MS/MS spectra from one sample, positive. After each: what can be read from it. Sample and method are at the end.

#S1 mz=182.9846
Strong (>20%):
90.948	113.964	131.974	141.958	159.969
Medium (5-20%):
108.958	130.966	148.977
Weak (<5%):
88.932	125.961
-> Reads as iron adduct ion (FeC5H7N2O2+). Retention time: 3.3 min.

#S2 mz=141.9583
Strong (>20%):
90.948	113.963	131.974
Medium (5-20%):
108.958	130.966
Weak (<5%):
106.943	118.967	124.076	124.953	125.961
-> Likely inorganic or metal-containing ion. Retention time: 3.4 min.

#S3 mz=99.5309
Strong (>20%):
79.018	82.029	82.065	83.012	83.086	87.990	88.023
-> Unknown. Retention time: 3.4 min.

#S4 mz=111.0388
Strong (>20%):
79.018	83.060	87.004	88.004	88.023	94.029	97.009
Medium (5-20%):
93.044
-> Unknown. Retention time: 3.4 min.

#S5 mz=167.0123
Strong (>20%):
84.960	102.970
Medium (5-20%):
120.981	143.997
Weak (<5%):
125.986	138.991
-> Likely inorganic or metal-containing ion. Retention time: 3.3 min.

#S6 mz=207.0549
Strong (>20%):
179.060 [C12H7N2+]	197.071
Medium (5-20%):
207.055 [C13H7N2O+ (precursor)]
Weak (<5%):
152.050
-> Ion C13H7N2O+, likely [M+H]+ of C13H6N2O; structure open. Retention time: 3.4 min.
Candidates, with the chance of each: phenazine-1-carboxylic acid, O=C(O)c1cccc2nc3ccccc3nc12 as [M+H-H2O]+ (0.14); [C-]#[N+]C(C#N)=C1C(=C)C(=O)c2ccccc21 as [M+H]+ (0.05); 2-(3-formylinden-1-ylidene)propanedinitrile, N#CC(C#N)=C1C=C(C=O)c2ccccc21 as [M+H]+ (0.05); 3-(diisocyanomethylidene)-2-methylideneinden-1-one, [C-]#[N+]C([N+]#[C-])=C1C(=C)C(=O)c2ccccc21 as [M+H]+ (0.04); none of these (0.72)

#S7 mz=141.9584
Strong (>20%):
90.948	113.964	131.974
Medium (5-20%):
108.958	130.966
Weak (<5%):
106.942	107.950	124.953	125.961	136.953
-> Likely inorganic or metal-containing ion. Retention time: 3.3 min.

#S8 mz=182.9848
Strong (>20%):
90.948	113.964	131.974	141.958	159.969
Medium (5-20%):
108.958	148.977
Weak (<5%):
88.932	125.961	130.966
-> Likely inorganic or metal-containing ion. Retention time: 3.4 min.

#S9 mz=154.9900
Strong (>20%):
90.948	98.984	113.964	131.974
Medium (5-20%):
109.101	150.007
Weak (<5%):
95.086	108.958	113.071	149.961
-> Likely inorganic or metal-containing ion. Retention time: 3.3 min.

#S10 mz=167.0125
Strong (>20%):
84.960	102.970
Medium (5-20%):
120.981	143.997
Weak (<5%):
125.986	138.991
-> Likely inorganic or metal-containing ion. Retention time: 3.2 min.

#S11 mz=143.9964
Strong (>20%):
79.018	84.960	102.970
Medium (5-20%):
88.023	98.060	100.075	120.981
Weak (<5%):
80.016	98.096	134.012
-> Reads as calcium adduct ion (CaC3H6NO3+). Retention time: 3.3 min.

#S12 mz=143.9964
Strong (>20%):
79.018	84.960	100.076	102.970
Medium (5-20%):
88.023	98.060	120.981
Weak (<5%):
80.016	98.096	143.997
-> Reads as calcium adduct ion (CaC3H6NO3+). Retention time: 3.4 min.

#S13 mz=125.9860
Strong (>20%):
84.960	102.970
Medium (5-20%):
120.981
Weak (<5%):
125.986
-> Reads as calcium adduct ion (CaC3H4NO2+). Retention time: 3.3 min.

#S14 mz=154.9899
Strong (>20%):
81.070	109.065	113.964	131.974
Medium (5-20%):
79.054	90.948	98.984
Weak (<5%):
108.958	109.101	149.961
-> Reads as iron adduct ion (FeC4H7N2O+). Retention time: 3.4 min.

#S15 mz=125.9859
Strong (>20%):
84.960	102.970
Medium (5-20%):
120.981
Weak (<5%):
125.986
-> Reads as calcium adduct ion (CaC3H4NO2+). Retention time: 3.4 min.

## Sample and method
Species: Homo sapiens
Mass spectrometer: Q Exactive
Extract: methanol-water (1:1)
Method: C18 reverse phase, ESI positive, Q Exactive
Material: tooth powder
Clinical group: no disease reported
Title: phase2 1000 teeth
Keywords: Teeth, Stains
